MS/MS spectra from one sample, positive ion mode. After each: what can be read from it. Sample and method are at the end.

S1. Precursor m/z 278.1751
(86.096 16.4) [C5H12N+ (loss of C11H12O3)] (168.137 1.6) [C10H18NO+ (loss of C6H6O2)] (182.014 2.1) (193.084 2.8) [C11H13O3+ (loss of C5H11N)] (206.013 1.1) (234.008 2.1) (246.112 0.9) (246.186 0.9) (255.022 1.5) (258.009 2.0) (260.162 2.1) (260.199 2.0) (278.175 100.0) [C16H24NO3+ precursor].
Assignment: Best ion formula, uncertain: C16H24NO3+. Retention 6.1 min.

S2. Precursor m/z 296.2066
(89.059 13.4) [C4H9O2+] (117.054 100.0) [C5H9O3+ (loss of C8H21NO3)] (145.122 15.6) [C8H17O2+ (loss of C5H13NO4)] (161.080 5.5) [C7H13O4+ (loss of C6H17NO2)] (163.096 7.2) [C7H15O4+ (loss of C6H15NO2)] (223.116 9.6) [C9H19O6+ (loss of C4H11N)].
Assignment: [M+NH4]+ of C13H26O6; best candidate, uncertain: methyl 2-[2-[2-(2-butoxyethoxy)ethoxy]ethoxy]acetate, CCCCOCCOCCOCCOCC(=O)OC. Retention 6.4 min.
Candidates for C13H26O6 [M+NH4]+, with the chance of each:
methyl 2-[2-[2-(2-butoxyethoxy)ethoxy]ethoxy]acetate, CCCCOCCOCCOCCOCC(=O)OC (0.64)
other (0.36)

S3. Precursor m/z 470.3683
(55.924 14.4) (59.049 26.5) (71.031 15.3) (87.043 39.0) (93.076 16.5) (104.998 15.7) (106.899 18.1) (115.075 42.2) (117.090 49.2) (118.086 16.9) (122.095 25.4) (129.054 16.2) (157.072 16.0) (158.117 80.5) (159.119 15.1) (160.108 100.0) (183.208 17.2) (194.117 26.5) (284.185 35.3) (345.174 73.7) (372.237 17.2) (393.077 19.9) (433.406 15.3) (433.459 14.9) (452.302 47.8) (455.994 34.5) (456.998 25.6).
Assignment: Ion formula C23H52NO8+; adduct and structure open. This scan alone may not settle the call. Retention 6.5 min.

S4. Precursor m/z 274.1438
(86.096 2.3) [C5H12N+ (loss of C11H8O3)] (137.060 2.3) [C8H9O2+ (loss of C8H11NO)] (152.107 2.2) [C9H14NO+ (loss of C7H6O2)] (189.054 15.9) [C11H9O3+ (loss of C5H11N)] (203.070 10.3) [C12H11O3+ (loss of C4H9N)] (256.131 3.5) [C16H18NO2+ (loss of H2O)] (274.143 100.0) [C16H20NO3+ precursor].
Assignment: Likely formula C16H19NO3 ([M+H]+, ion C16H20NO3+). This scan alone may not settle the call. Retention 6.6 min.
Candidates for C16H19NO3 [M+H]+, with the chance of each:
O-Desmethyl Galanthamine, CN1CCC23C=CC(O)CC2Oc2c(O)ccc(c23)C1 (0.30)
other (0.70)

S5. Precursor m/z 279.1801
(59.049 7.7) [C3H7O+] (89.059 17.3) [C4H9O2+ (loss of C9H18O4)] (117.054 100.0) [C5H9O3+ (loss of C8H18O3)] (145.122 4.2) [C8H17O2+ (loss of C5H10O4)] (261.148 4.2).
Assignment: [M+H]+ of C13H26O6; best candidate, uncertain: methyl 2-[2-[2-(2-butoxyethoxy)ethoxy]ethoxy]acetate, CCCCOCCOCCOCCOCC(=O)OC. Retention 6.4 min.
Candidates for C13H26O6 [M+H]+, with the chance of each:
methyl 2-[2-[2-(2-butoxyethoxy)ethoxy]ethoxy]acetate, CCCCOCCOCCOCCOCC(=O)OC (0.52)
CCCCOCCOCCOCCOC(=O)COC (in silico) (0.03)
other (0.45)

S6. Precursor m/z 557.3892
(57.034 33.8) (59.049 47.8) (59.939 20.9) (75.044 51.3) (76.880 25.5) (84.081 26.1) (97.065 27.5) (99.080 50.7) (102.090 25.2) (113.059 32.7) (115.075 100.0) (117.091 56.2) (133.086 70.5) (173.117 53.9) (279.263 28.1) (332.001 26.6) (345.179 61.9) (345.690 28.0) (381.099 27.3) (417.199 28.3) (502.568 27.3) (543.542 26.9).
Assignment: Small ions: 115.075 C6H11O2+, 113.059 C6H9O2+, 99.080 C6H11O+, 97.065 C6H9O+, 84.081 C5H10N+, 75.044 C3H7O2+. Retention 6.5 min.

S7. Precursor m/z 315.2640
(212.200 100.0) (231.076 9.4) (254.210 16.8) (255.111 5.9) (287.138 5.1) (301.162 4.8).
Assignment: Tentative formulas, best first: C17H35N2O3+ 0.18. Retention 6.4 min.

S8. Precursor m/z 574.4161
(59.049 7.3) [C3H7O+] (73.064 19.2) [C4H9O+] (87.044 4.1) [C4H7O2+] (89.059 8.9) [C4H9O2+] (103.075 5.4) [C5H11O2+] (117.054 100.0) [C5H9O3+] (131.070 62.6) [C6H11O3+] (133.085 6.1) [C6H13O3+] (145.086 17.3) [C7H13O3+] (161.080 8.1) [C7H13O4+] (175.097 5.0) [C8H15O4+].
Assignment: Likely formula C27H56O11 ([M+NH4]+, ion C27H60NO11+). Retention 6.6 min.

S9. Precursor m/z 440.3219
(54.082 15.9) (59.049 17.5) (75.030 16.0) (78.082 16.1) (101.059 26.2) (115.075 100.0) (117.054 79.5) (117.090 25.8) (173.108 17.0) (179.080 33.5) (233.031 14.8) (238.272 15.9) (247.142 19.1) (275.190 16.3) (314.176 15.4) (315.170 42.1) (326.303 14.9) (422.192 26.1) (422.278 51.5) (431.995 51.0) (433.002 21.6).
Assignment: Ion formula C21H46NO8+; adduct and structure open. This scan alone may not settle the call. Retention 6.7 min.

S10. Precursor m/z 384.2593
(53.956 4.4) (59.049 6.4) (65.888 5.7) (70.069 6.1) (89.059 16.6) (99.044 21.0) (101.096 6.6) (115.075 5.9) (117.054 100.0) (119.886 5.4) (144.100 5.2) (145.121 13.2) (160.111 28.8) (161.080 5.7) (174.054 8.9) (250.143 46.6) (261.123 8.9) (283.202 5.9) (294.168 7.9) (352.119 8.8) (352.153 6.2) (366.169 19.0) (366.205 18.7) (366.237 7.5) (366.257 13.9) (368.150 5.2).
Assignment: Small ions: 160.111 C11H14N+, 117.054 C5H9O3+, 115.075 C6H11O2+, 101.096 C6H13O+, 99.044 C5H7O2+, 89.059 C4H9O2+, 59.049 C3H7O+. Tentative formulas, best first: C17H38NO8+ 0.33. Retention 6.7 min.

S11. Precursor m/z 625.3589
(218.137 100.0) [C10H20NO4+] (276.179 42.2) [C13H26NO5+] (482.263 77.6) [C27H36N3O5+ (loss of C7H13NO2)].
Assignment: Likely formula C34H48N4O7 ([M+H]+, ion C34H49N4O7+). Class: Tetrapyrroles and derivatives. This scan alone may not settle the call. Retention 6.3 min.

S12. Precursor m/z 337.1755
(180.065 6.5) [C9H10NO3+ (loss of C8H15NO2)] (277.154 65.1) [C15H21N2O3+ (loss of C2H4O2)] (278.157 10.0) (305.149 100.0) [C16H21N2O4+ (loss of CH4O)] (306.152 17.8) (337.175 14.5) [C17H25N2O5+ precursor].
Assignment: Best ion formula, uncertain: C17H25N2O5+. Retention 6.4 min.

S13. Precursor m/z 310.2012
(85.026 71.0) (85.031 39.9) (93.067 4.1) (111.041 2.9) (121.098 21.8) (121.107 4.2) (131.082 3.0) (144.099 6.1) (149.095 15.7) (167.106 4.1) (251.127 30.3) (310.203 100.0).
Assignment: Precursor loses C3H9N to 251.127. Small ions: 149.095 C10H13O+. Retention 6.2 min.

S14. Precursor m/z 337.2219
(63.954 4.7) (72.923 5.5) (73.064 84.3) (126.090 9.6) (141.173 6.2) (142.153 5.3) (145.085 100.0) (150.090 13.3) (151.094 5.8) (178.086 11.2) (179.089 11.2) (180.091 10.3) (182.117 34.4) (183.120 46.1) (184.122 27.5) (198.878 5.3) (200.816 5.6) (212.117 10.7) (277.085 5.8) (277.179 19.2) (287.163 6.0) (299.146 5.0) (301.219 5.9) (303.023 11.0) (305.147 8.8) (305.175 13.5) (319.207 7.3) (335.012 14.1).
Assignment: Small ions: 145.085 C7H13O3+, 126.090 C7H12NO+, 73.064 C4H9O+. Retention 6.2 min.

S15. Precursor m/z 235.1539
(59.049 6.7) [C3H7O+ (loss of C8H16O4)] (103.075 6.2) [C5H11O2+ (loss of C6H12O3)] (107.070 4.4) [C4H11O3+ (loss of C7H12O2)] (117.054 100.0) [C5H9O3+ (loss of C6H14O2)].
Assignment: Tentatively methyl 2-[2-(2-butoxyethoxy)ethoxy]acetate, CCCCOCCOCCOCC(=O)OC or a related isomer (C11H22O5, [M+H]+). Retention 6.3 min.
Candidates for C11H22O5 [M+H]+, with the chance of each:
methyl 2-[2-(2-butoxyethoxy)ethoxy]acetate, CCCCOCCOCCOCC(=O)OC (0.38)
other (0.62)

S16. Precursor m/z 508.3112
(87.044 7.9) [C4H7O2+] (89.059 56.0) [C4H9O2+] (93.069 5.4) [C7H9+] (107.070 4.2) [C4H11O3+] (121.064 100.0) [C8H9O+] (133.085 60.7) [C6H13O3+] (139.075 4.3) [C8H11O2+] (147.080 11.1) [C10H11O+] (165.090 67.7) [C10H13O2+] (177.111 11.0) [C8H17O4+] (209.116 19.8) [C12H17O3+].
Assignment: [M+NH4]+ of C24H42O10, probably OCCOCCOCCOCCOCCOCCOCCOCCOCCOc1ccccc1. Retention 6.2 min.
Candidates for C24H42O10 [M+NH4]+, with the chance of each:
OCCOCCOCCOCCOCCOCCOCCOCCOCCOc1ccccc1 (0.76)
other (0.24)

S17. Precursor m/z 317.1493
(257.127 100.0) [C15H17N2O2+ (loss of C2H4O2)] (258.131 15.4) (285.122 23.4) [C16H17N2O3+ (loss of CH4O)] (286.126 4.2) (317.152 15.8).
Assignment: Likely formula C17H20N2O4 ([M+H]+, ion C17H21N2O4+). Retention 6.2 min.

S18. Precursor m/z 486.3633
(81.030 19.7) (87.043 97.9) [C4H7O2+] (101.064 20.0) (115.075 43.5) [C6H11O2+] (117.054 100.0) [C5H9O3+] (127.122 33.9) (131.069 62.2) [C6H11O3+] (133.085 41.4) [C6H13O3+] (135.049 27.7) (145.086 23.1) [C7H13O3+] (155.070 20.3) [C8H11O3+] (175.095 48.0) [C8H15O4+] (186.090 60.1) [C12H12NO+] (192.101 70.5) [C11H14NO2+] (217.060 35.9) (229.168 47.2) (295.260 21.8) (301.154 51.8) (347.120 23.0) (361.173 83.8) (389.201 25.6) (442.245 23.8) (468.287 24.4) (479.368 23.3) (479.994 45.5).
Assignment: Ion formula C23H52NO9+; adduct and structure open. This scan alone may not settle the call. Retention 6.6 min.

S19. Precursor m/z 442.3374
(59.049 43.0) [C3H7O+] (73.064 20.7) [C4H9O+] (99.043 5.1) [C5H7O2+] (101.059 5.6) [C5H9O2+] (115.074 8.0) [C6H11O2+] (117.054 100.0) [C5H9O3+] (117.090 44.9) [C6H13O2+] (131.070 71.8) [C6H11O3+] (145.085 8.4) [C7H13O3+] (161.079 13.0) (175.133 15.1) [C9H19O3+] (431.995 8.7) (433.000 5.8).
Assignment: [M+NH4]+ of C21H44O8; best candidate, uncertain: PPG (7), CC(O)COC(C)COC(C)COC(C)COC(C)COC(C)COC(C)CO. Retention 6.4 min.
Candidates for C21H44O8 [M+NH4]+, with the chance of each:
PPG (7), CC(O)COC(C)COC(C)COC(C)COC(C)COC(C)COC(C)CO (0.64)
other (0.36)

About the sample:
Source given for the study: environmental samples
Acquired on: LTQ Orbitrap Elite
Preparation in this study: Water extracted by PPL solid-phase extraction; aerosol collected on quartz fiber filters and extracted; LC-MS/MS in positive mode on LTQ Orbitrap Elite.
Extract: PPL solid-phase extraction
Material: seawater or river water
Method: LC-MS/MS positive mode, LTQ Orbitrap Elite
Latitude and longitude as deposited: 32.55 N, 117.08 W
Setting: river water (Tijuana River)
Site: Tijuana River
Data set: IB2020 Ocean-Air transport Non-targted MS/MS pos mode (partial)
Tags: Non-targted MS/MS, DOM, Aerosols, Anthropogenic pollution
